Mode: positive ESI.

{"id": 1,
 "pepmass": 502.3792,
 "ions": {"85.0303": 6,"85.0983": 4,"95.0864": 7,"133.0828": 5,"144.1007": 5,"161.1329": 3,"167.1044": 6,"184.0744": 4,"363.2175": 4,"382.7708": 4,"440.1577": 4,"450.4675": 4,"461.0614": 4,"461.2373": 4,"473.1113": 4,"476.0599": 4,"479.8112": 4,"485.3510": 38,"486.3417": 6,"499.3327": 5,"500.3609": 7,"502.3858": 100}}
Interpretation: Mass differences fit NH3 to 485.3510. Ranked ion formulas (unconfirmed): C33H48N3O+, score 0.40. RT 9.3 min.

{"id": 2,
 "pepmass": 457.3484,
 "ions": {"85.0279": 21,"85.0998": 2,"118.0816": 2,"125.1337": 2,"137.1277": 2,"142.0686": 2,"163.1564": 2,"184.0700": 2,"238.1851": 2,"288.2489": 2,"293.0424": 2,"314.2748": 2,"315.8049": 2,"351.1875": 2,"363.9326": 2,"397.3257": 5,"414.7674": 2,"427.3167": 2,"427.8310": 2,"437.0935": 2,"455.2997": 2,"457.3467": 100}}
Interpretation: Mass differences fit C2H4O2 to 397.3257. Fragments with one fitting formula: 85.0998 C6H13+, 85.0279 C4H5O2+. RT 10.3 min.

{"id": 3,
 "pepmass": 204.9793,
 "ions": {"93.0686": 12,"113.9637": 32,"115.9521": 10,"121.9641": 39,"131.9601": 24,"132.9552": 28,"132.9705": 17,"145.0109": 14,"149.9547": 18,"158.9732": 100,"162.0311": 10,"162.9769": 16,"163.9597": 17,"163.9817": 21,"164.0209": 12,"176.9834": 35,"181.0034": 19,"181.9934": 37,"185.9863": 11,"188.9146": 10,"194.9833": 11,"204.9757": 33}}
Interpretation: Mass differences fit CO to 176.9834, CH2O2 to 158.9732. RT 14.0 min.

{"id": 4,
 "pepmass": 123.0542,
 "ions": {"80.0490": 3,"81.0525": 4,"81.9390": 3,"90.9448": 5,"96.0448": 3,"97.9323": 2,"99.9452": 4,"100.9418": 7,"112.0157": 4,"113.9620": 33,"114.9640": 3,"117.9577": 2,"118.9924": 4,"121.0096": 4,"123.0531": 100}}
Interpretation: Ion formula probably C6H7N2O+. A better scan would help confirm this. RT 14.3 min.

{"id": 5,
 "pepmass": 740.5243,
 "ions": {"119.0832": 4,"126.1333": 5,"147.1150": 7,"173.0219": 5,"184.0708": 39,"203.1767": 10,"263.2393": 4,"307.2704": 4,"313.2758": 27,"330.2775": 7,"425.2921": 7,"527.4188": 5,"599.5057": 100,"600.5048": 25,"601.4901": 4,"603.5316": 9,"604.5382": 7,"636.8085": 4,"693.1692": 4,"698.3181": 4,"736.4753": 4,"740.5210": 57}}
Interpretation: Ion formula probably C41H75NO8P+. RT 10.6 min.

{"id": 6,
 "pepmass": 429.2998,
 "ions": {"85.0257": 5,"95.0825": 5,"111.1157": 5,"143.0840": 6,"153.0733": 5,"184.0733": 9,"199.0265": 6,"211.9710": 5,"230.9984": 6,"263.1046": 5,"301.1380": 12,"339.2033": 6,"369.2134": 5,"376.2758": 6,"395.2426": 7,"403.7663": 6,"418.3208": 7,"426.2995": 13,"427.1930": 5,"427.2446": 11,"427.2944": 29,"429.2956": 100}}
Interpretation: Fragments with one fitting formula: 143.0840 C11H11+, 111.1157 C8H15+. RT 10.5 min.

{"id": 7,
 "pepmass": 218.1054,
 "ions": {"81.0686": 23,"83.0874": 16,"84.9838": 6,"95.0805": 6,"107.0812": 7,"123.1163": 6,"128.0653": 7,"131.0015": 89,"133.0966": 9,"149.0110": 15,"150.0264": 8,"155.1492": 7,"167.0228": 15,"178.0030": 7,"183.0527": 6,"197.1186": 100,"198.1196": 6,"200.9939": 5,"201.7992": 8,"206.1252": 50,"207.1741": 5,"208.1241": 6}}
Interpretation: Fragments with one fitting formula: 81.0686 C6H9+. RT 9.9 min.

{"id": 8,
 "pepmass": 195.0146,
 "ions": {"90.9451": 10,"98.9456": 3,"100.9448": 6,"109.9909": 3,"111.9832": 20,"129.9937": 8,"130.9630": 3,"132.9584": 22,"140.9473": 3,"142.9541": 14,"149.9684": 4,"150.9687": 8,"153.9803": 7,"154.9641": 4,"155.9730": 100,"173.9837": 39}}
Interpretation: Reads as inorganic or metal-containing ion. Estimated probability 0.80. RT 15.0 min.

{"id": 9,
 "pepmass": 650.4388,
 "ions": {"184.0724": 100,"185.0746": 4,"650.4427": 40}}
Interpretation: Tentatively the lipid PC 25:1;O (C33H64NO9P, [M+H]+). A better scan would help confirm this. Estimated probability 0.69. RT 9.7 min.
Assigned peaks: 184.0724 C5H15NO4P+

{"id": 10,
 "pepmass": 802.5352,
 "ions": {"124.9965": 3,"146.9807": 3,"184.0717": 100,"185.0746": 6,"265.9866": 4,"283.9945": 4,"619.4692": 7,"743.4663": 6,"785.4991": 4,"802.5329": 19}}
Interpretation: Ion formula probably C44H78NNaO8P+. Likely class: Glycerophospholipids. Estimated probability 0.87. RT 13.2 min.

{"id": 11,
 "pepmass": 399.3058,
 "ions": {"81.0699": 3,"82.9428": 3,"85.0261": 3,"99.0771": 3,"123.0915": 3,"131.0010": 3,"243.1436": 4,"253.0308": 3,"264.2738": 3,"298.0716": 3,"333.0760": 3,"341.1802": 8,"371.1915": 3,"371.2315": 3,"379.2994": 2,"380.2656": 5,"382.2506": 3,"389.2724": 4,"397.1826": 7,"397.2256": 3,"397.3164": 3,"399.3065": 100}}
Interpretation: Mass differences fit HF to 379.2994. Fragments with one fitting formula: 123.0915 C7H11N2+, 81.0699 C6H9+. RT 9.9 min.

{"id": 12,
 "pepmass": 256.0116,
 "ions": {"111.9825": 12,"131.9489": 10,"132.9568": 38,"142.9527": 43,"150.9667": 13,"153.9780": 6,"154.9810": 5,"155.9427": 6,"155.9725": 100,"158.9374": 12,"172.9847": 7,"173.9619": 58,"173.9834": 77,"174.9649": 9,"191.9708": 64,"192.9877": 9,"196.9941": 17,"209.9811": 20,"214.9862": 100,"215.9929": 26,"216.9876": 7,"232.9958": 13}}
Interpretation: Reads as inorganic or metal-containing ion. Estimated probability 0.80. RT 14.4 min.

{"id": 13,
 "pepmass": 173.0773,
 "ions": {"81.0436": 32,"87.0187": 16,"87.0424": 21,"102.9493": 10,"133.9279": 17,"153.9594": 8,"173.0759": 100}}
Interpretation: Possibly a dimer of the ion at 87.0424. Fragments with one fitting formula: 87.0424 C4H7O2+, 81.0436 C4H5N2+. RT 11.4 min.

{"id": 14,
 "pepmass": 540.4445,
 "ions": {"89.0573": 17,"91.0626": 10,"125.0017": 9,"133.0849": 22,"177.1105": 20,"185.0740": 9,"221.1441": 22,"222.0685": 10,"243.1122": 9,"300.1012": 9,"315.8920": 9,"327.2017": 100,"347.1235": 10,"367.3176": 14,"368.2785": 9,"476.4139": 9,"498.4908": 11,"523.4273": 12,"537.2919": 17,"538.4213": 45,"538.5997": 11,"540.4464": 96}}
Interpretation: Likely formula C28H58O8 ([M+NH4]+, ion C28H62NO8+). RT 10.3 min.

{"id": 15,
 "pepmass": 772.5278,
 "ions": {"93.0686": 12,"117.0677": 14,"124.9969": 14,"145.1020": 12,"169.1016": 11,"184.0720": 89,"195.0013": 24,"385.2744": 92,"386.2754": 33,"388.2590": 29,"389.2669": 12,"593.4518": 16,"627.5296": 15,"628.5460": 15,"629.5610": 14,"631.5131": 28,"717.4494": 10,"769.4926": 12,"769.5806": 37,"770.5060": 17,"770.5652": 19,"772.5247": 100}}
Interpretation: Ion formula probably C45H75NO7P+. Likely class: Glycerophospholipids. Estimated probability 0.82. RT 12.8 min.
Assigned peaks: 93.0686 C7H9+; 184.0720 C5H15NO4P+; 385.2744 C28H35N+•; 389.2669 C24H37O4+; 627.5296 C41H71O4+; 772.5247 C45H75NO7P+ (precursor)

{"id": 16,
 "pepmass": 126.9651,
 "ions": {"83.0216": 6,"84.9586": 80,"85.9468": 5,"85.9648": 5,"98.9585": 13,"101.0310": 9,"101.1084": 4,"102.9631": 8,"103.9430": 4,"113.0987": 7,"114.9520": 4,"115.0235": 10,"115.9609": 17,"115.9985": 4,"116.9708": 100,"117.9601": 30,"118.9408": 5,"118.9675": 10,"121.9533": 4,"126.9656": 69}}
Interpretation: Reads as inorganic or metal-containing ion. Estimated probability 0.80. RT 13.3 min.

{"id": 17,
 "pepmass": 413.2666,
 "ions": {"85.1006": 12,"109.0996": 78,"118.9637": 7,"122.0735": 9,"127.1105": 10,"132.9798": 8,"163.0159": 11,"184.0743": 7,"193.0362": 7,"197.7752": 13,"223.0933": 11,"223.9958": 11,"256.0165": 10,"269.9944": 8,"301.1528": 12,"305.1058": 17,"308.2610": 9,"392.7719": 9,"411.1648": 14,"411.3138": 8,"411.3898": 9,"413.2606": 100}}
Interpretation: Ion formula probably C24H38NaO4+. A better scan would help confirm this. RT 12.0 min.

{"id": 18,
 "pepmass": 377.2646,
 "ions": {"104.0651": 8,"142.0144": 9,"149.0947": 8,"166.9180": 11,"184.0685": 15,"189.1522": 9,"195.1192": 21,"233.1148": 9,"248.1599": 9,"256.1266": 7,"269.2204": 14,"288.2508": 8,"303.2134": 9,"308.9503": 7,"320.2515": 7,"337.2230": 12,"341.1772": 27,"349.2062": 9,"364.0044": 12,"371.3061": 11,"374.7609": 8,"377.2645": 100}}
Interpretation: The ion is C21H38NaO4+. This ion alone may not settle the call. RT 9.9 min.

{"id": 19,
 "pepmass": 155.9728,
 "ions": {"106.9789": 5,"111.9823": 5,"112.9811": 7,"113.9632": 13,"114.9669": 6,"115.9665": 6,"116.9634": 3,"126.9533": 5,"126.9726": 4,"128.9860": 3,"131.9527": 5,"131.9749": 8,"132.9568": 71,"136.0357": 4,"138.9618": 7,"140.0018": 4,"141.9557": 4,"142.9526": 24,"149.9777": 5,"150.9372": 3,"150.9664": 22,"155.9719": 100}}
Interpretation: Reads as inorganic or metal-containing ion. Estimated probability 0.80. RT 13.5 min.

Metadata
Organism: Mus musculus
Mass spectrometer: maXis
Study: CalTech murine model autism study
Tags: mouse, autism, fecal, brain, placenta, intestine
